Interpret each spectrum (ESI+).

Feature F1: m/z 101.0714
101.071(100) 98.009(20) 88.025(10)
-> Best ion formula, uncertain: C4H9N2O+. Retention 10.7 min.

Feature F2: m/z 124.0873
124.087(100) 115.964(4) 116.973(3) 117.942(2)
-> Best ion formula, uncertain: C6H10N3+. A better scan would help confirm this. Retention 10.5 min.

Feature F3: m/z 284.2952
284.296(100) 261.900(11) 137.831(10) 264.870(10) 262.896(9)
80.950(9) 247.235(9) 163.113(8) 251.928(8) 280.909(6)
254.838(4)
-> Best ion formula, uncertain: C18H38NO+. Retention 10.4 min.

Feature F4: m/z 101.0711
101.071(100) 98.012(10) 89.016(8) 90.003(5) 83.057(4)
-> Best ion formula, uncertain: C4H9N2O+. Retention 11.0 min.

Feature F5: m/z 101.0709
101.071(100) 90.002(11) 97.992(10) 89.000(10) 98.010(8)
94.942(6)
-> Best ion formula, uncertain: C4H9N2O+. A better scan would help confirm this. Retention 10.8 min.

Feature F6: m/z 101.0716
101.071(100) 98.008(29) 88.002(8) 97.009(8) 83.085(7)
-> Composition C4H9N2O+; not identified further. A better scan would help confirm this. Retention 10.5 min.

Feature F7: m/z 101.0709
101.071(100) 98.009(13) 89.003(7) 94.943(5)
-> Composition C4H9N2O+; not identified further. A better scan would help confirm this. Retention 11.0 min.

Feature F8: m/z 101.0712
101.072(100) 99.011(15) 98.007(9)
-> Best ion formula, uncertain: C4H9N2O+. A better scan would help confirm this. Retention 10.7 min.

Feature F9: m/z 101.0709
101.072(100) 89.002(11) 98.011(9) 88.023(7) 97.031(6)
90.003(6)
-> C4H9N2O+; most likely C4H8N2O as [M+H]+. No structure assigned. Retention 10.7 min.

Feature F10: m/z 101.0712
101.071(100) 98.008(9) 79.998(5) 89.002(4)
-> Composition C4H9N2O+; not identified further. A better scan would help confirm this. Retention 10.9 min.

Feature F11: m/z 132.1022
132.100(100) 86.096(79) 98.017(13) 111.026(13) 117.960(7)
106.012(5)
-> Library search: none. Tentative formulas, best first: C6H14NO2+ (42% of fragment height). Neutral losses: CH2O2 to 86.096. Retention 10.4 min.

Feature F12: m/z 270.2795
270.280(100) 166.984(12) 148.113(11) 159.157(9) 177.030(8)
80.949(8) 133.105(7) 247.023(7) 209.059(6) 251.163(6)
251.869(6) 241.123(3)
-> Best ion formula, uncertain: C17H36NO+. A better scan would help confirm this. Retention 10.3 min.

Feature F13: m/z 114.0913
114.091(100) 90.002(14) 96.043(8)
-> Composition C6H12NO+; not identified further. Another ion of the same compound would help confirm this. Retention 10.9 min.

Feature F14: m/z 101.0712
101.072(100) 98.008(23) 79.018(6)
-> Composition C4H9N2O+; not identified further. A better scan would help confirm this. Retention 10.5 min.

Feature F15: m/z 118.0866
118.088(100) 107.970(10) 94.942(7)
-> Composition C5H12NO2+; not identified further. A better scan would help confirm this. Retention 10.3 min.

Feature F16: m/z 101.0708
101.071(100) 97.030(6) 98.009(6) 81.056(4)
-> C4H9N2O+; most likely C4H8N2O as [M+H]+. No structure assigned. Retention 10.6 min.

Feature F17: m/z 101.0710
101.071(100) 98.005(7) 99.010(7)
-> Composition C4H9N2O+; not identified further. A better scan would help confirm this. Retention 11.0 min.

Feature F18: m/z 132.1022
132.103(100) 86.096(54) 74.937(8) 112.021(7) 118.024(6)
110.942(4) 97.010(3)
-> C6H14NO2+; most likely C6H13NO2 as [M+H]+. No structure assigned. A better scan would help confirm this. (p = 0.84). Retention 10.9 min.
Assigned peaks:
- 86.096: C5H12N+ loss of CH2O2
- 132.103: precursor
Ranked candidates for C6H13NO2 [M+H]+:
- Leucine, CC(C)CC(N)C(=O)O, p=23%
- Isoleucine, CCC(C)C(N)C(=O)O, p=4%
- none of these, p=73%

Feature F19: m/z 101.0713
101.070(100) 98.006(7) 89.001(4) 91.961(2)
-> Composition C4H9N2O+; not identified further. A better scan would help confirm this. Retention 10.9 min.

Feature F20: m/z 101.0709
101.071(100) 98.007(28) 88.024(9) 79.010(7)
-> Best ion formula, uncertain: C4H9N2O+. Retention 10.6 min.

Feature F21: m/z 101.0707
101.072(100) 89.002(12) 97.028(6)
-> Best ion formula, uncertain: C4H9N2O+. Retention 10.8 min.

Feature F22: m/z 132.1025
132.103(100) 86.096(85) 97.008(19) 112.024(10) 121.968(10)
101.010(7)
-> C6H14NO2+; most likely C6H13NO2 as [M+H]+. No structure assigned. Class: Carboxylic acids and derivatives. (p = 0.90). Retention 10.9 min.
Assigned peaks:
- 86.096: C5H12N+ loss of CH2O2
- 132.103: precursor
Ranked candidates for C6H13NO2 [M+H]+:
- Leucine, CC(C)CC(N)C(=O)O, p=26%
- Isoleucine, CCC(C)C(N)C(=O)O, p=4%
- none of these, p=70%

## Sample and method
MS platform: maXis
Method: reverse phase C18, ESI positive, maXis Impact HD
Run type: blank
Dataset: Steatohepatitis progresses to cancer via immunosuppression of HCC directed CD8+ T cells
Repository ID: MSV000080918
